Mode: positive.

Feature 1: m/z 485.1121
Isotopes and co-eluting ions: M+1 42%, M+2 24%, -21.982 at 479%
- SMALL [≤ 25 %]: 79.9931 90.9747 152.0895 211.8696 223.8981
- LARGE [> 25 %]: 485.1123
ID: Tentative composition C23H21F3N2NaO3S+. This ion alone may not settle the call. RT 118 s.

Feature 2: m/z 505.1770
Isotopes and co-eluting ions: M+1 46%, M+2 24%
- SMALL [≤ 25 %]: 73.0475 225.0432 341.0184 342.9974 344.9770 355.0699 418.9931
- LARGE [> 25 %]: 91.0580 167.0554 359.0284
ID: Likely siloxane background ion. Confidence 0.95. RT 118 s.

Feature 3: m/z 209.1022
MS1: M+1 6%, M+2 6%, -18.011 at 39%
- SMALL [≤ 25 %]: 149.0448 [C5H9O5+ loss of C3H8O] 169.0348 209.1020 [precursor]
- LARGE [> 25 %]: 167.0554 [C5H11O6+ loss of C3H6]
ID: Tentative composition C8H17O6+. Confidence 0.56. RT 116 s.
Chance of each structure for C8H16O6 [M+H]+: propan-2-yl (2S,3R,4R)-2,3,4,5-tetrahydroxypentanoate, CC(C)OC(=O)C(O)C(O)C(O)CO 0.19 | other 0.81

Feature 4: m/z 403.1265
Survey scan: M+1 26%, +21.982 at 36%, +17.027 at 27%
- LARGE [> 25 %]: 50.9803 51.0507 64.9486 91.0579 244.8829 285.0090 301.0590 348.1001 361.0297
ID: Tentative composition C21H20N2NaO5+. This scan alone may not settle the call. Much of the strong signal is not assigned to this ion. RT 117 s.

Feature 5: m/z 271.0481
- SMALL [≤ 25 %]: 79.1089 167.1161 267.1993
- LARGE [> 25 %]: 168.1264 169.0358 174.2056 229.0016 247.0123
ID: Tentative composition C11H12ClN2O4+. This ion alone may not settle the call. Much of the strong signal is not assigned to this ion. RT 117 s.

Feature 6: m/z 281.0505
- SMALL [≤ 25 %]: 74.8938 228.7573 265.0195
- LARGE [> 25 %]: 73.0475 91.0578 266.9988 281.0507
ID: Likely siloxane background ion. Confidence 0.95. RT 116 s.

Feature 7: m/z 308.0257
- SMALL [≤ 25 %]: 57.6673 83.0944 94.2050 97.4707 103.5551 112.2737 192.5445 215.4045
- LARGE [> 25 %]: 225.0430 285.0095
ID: Likely siloxane background ion. Confidence 0.95. RT 116 s.

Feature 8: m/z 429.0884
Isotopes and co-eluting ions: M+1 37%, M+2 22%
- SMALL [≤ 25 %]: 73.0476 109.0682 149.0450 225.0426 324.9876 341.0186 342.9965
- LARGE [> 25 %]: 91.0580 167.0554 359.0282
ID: Likely siloxane background ion. Confidence 0.95. RT 118 s.

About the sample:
Organism: Homo sapiens
Instrument: Thermo Scientific Q Exactive Orbitrap
Study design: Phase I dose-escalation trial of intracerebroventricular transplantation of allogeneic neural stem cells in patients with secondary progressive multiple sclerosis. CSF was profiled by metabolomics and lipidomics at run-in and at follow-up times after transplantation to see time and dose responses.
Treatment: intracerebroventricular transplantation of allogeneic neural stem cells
Material: cerebrospinal fluid
Time: 12 months after transplantation
Method: lipidomics positive mode
Clinical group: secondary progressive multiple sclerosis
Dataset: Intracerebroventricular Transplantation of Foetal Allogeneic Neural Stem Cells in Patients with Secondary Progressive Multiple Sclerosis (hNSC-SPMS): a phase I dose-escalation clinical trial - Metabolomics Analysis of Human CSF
